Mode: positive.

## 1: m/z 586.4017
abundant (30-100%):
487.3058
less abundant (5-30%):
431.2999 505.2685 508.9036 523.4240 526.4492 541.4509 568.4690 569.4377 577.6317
Formula: undetermined. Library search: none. Retention 10.4 min.

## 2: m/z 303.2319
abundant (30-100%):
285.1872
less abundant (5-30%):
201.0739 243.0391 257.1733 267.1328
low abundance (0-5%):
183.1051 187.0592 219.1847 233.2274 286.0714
Tentative composition C20H31O2+. Some main peaks are unassigned, so the spectrum may be mixed. Retention 11.2 min.

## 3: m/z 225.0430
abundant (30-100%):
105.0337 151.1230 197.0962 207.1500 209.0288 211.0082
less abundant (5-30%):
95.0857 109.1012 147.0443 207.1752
Formula: undetermined. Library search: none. Retention 14.6 min.

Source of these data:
Organism: Mus musculus
Acquired on: LTQ Orbitrap Velos
Preparation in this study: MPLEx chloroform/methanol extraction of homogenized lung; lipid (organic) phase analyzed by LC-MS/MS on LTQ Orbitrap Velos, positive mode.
Time: 7 days
Method: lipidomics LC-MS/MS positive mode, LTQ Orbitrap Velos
Material: lung
Study: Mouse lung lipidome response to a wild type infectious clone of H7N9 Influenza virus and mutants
Tags: omics, lipidomics, H7N9
